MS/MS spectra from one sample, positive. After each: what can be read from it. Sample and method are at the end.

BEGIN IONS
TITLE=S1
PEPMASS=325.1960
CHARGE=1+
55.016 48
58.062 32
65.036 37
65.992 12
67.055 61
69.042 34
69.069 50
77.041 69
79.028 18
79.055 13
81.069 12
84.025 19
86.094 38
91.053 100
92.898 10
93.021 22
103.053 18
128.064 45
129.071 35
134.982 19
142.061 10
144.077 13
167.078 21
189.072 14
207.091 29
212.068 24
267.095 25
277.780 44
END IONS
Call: Small ions: 79.055 C6H7+, 69.069 C5H9+, 67.055 C5H7+, 55.016 C3H3O+. Formula: undetermined. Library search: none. Retention time: 1.6 min.

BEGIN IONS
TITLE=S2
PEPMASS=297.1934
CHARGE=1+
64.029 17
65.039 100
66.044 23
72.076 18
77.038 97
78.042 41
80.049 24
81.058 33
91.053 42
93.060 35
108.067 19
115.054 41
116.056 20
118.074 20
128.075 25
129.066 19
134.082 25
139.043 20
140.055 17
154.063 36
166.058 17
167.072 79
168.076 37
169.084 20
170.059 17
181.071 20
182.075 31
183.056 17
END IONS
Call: Ion C19H25N2O+, likely [M+H]+ of C19H24N2O; structure open. A better scan would help confirm this. Estimated probability 0.71. Retention time: 1.6 min.
Peaks: 65.039 C5H5+; 77.038 C6H5+; 80.049 C5H6N+; 91.053 C7H7+; 115.054 C9H7+ loss of C10H18N2O; 154.063 C11H8N+ loss of C8H17NO; 170.059 C11H8NO+ loss of C8H17N; 183.056 C11H7N2O+ loss of C8H18

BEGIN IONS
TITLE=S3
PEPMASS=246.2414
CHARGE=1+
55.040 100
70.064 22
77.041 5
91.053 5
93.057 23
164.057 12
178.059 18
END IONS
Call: Tentative composition C14H32NO2+. A better scan would help confirm this. Estimated probability 0.82. Retention time: 1.7 min.
Structure candidates for C14H28O2 [M+NH4]+, most likely first: 0.30 Ethyl dodecanoate, CCCCCCCCCCCC(=O)OCC; 0.05 Hexyl octanoate, CCCCCCCC(=O)OCCCCCC; 0.03 Heptyl heptanoate, CCCCCCCOC(=O)CCCCCC; 0.62 other
Peaks: 70.064 C4H8N+ loss of C10H24O2

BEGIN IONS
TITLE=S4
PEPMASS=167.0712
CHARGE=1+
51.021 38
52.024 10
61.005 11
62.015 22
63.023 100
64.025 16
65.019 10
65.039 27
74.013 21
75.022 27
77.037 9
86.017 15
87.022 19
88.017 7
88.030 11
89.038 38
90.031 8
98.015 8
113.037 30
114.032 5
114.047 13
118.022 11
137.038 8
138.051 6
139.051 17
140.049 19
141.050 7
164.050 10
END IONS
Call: Small ions: 65.039 C5H5+, 63.023 C5H3+. Candidate ion formulas, none certain: C9H11O3+ (score 0.36, explains 64%). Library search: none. Retention time: 1.7 min.

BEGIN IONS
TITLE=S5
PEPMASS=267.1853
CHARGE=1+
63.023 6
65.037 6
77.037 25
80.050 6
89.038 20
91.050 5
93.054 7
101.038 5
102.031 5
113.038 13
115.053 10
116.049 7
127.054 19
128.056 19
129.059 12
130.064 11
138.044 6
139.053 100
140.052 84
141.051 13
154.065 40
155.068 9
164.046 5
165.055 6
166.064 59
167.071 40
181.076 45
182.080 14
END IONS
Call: Reads as calcium adduct ion (CaC14H29NO+). Estimated probability 0.55. Retention time: 1.7 min.

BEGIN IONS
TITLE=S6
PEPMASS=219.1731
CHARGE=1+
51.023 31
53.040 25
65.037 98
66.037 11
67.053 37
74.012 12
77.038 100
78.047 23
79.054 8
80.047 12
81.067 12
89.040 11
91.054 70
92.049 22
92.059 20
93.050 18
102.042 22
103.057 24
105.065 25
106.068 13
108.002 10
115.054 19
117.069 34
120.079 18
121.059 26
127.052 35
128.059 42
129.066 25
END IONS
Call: Candidate ion formulas, none certain: C15H23O+ (score 0.63, explains 52%). Assuming C15H23O+: assigned ions: 117.069 C9H9+, 115.054 C9H7+, 91.054 C7H7+, 89.040 C7H5+, 79.054 C6H7+, 77.038 C6H5+, 67.053 C5H7+, 65.037 C5H5+, 53.040 C4H5+, 51.023 C4H3+. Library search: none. Retention time: 1.7 min.

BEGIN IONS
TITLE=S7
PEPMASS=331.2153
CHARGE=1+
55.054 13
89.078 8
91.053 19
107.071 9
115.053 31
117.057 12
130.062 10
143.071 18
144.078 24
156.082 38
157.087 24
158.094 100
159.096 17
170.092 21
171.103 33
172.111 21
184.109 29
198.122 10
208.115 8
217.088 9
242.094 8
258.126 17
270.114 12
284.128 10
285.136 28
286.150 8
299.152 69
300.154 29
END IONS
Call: [M]+ of C23H27N2; best candidate, uncertain: CN1C(=CC2=[N+](C)c3ccccc3C2(C)C)C(C)(C)c2ccccc21. Estimated probability 0.58. Retention time: 1.8 min.
Structure candidates for C23H27N2 [M]+, most likely first: 0.58 CN1C(=CC2=[N+](C)c3ccccc3C2(C)C)C(C)(C)c2ccccc21; 0.42 other
Peaks: 55.054 C4H7+; 91.053 C7H7+; 115.053 C9H7+; 158.094 C11H12N+ loss of C12H15N; 172.111 C12H14N+ loss of C11H13N; 258.126 C19H16N+ loss of C4H11N

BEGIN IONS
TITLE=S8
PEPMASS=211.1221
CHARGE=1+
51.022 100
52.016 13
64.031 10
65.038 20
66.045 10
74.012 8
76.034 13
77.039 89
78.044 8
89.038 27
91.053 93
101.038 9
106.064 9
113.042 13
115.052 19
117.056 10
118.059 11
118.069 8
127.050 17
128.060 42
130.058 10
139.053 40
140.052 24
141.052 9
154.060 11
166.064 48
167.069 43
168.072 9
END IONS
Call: Ion C14H15N2+, likely [M+H]+ of C14H14N2; structure open. Estimated probability 0.88. Retention time: 1.8 min.
Structure candidates for C14H14N2 [M+H]+, most likely first: 0.07 N,N-diphenylaziridin-1-amine, c1ccc(N(c2ccccc2)N2CC2)cc1; 0.05 2-ethenyl-1,1-diphenylhydrazine, C=CNN(c1ccccc1)c1ccccc1; 0.88 other
Peaks: 51.022 C4H3+ loss of C10H12N2; 65.038 C5H5+ loss of C9H10N2; 77.039 C6H5+ loss of C8H10N2; 89.038 C7H5+ loss of C7H10N2; 91.053 C7H7+ loss of C7H8N2; 101.038 C8H5+ loss of C6H10N2; 106.064 C7H8N+ loss of C7H7N; 115.052 C9H7+ loss of C5H8N2; 139.053 C11H7+ loss of C3H8N2; 166.064 C12H8N+ loss of C2H7N

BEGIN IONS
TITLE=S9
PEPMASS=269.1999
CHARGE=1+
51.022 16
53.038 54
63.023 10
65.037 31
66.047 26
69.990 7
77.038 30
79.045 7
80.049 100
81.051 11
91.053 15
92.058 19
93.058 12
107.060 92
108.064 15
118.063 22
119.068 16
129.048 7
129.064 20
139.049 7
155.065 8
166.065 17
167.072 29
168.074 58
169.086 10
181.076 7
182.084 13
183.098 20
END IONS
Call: [M+H]+ of C18H24N2, probably 6PPD, CC(C)CC(C)Nc1ccc(Nc2ccccc2)cc1. Class: Organonitrogen compounds. Estimated probability 0.85. Retention time: 1.8 min.
Structure candidates for C18H24N2 [M+H]+, most likely first: 0.85 6PPD, CC(C)CC(C)Nc1ccc(Nc2ccccc2)cc1; 0.04 4-N-hexan-2-yl-1-N-phenylbenzene-1,4-diamine, CCCCC(C)Nc1ccc(Nc2ccccc2)cc1; 0.11 other
Peaks: 51.022 C4H3+; 53.038 C4H5+; 63.023 C5H3+; 65.037 C5H5+; 77.038 C6H5+ phenyl; 80.049 C5H6N+ loss of C13H19N; 91.053 C7H7+ loss of C11H18N2; 107.060 C6H7N2+ loss of C12H18

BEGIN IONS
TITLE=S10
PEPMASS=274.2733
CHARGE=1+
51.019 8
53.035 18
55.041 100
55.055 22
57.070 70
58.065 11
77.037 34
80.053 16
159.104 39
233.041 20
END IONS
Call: Tentative composition C16H36NO2+. Estimated probability 0.88. Retention time: 1.9 min.
Peaks: 55.055 C4H7+; 57.070 C4H9+

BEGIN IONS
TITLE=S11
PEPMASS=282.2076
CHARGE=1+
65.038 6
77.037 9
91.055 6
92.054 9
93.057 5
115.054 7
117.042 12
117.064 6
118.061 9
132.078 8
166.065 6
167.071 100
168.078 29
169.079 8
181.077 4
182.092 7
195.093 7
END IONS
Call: Likely siloxane background ion. A better scan would help confirm this. Estimated probability 0.93. Retention time: 1.9 min.

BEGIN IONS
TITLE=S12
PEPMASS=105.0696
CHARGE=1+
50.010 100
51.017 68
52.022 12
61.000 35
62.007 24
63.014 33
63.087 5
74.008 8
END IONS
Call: Ion formula C8H9+; adduct and structure open. Much of the strong signal is not assigned to this ion. Retention time: 1.9 min.

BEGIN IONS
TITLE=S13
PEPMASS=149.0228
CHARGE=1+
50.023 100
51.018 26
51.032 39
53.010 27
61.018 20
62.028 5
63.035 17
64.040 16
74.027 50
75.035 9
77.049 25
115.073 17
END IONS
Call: Tentative composition C8H5O3+. Much of the strong signal is not assigned to this ion. Retention time: 2.0 min.

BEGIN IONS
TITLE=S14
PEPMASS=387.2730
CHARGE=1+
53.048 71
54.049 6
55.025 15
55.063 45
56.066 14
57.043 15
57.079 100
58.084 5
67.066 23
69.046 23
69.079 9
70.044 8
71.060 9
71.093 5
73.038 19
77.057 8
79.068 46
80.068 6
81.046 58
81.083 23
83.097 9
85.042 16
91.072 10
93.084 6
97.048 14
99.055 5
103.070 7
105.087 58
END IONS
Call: Small ions: 99.055 C4H7N2O+, 73.038 C2H5N2O+, 71.060 C3H7N2+, 69.046 C3H5N2+. Formula: undetermined. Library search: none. Retention time: 2.0 min.

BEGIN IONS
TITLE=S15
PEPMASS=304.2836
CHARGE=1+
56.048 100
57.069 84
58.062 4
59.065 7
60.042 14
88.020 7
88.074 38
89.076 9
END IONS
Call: Tentative composition C17H38NO3+. A better scan would help confirm this. Estimated probability 0.78. Retention time: 2.1 min.
Peaks: 56.048 C3H6N+; 57.069 C4H9+

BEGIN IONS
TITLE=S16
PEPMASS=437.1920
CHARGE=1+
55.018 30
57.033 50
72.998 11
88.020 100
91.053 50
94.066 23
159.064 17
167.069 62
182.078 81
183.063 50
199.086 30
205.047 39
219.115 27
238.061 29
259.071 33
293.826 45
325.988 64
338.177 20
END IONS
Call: Tentative composition C24H30NaO6+. A better scan would help confirm this. Estimated probability 0.84. Retention time: 2.2 min.
Structure candidates for C24H30O6 [M+Na]+, most likely first: 0.24 Eplerenone, COC(=O)C1CC2=CC(=O)CCC2(C)C23OC2CC2(C)C(CCC24CCC(=O)O4)C13; 0.76 other
Peaks: 55.018 C3H3O+; 57.033 C3H5O+; 159.064 C7H11O4+; 259.071 C16H12NaO2+ loss of C8H18O4

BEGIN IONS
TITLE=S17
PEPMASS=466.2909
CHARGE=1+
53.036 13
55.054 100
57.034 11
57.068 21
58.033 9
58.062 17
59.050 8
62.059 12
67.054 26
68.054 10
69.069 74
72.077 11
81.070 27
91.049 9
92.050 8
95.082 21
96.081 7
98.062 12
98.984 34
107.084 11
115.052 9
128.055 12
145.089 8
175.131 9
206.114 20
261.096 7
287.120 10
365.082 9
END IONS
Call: Ion C22H45NO7P+, likely [M+H]+ of C22H44NO7P; structure open. Class: Glycerophospholipids. A better scan would help confirm this. Estimated probability 0.78. Retention time: 2.2 min.
Peaks: 55.054 C4H7+; 57.034 C3H5O+; 59.050 C3H7O+; 62.059 C2H8NO+; 67.054 C5H7+; 69.069 C5H9+; 81.070 C6H9+; 92.050 C6H6N+; 96.081 C6H10N+; 98.984 H4O4P+; 107.084 C8H11+; 115.052 C9H7+; 175.131 C9H19O3+

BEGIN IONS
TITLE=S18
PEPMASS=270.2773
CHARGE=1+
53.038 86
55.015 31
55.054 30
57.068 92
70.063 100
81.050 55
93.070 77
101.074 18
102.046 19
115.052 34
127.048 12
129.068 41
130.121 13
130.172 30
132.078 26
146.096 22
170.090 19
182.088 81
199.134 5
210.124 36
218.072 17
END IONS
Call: Ion formula C17H36NO+; adduct and structure open. A better scan would help confirm this. Much of the strong signal is not assigned to this ion. Retention time: 2.2 min.

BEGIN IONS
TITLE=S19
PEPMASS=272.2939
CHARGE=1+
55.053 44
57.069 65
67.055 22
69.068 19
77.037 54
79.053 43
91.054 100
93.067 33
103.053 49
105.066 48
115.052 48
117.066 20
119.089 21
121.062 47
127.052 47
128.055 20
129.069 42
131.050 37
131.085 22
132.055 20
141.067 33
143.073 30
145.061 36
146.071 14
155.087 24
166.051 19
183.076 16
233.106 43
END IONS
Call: Tentative composition C17H38NO+. A better scan would help confirm this. Much of the strong signal is not assigned to this ion. Retention time: 2.3 min.

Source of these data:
Organism or sample type: Antarctic bacteria
MS platform: Agilent QTOF
Medium: ISP4
Treatment: lipopolysaccharide (LPS)
Dataset: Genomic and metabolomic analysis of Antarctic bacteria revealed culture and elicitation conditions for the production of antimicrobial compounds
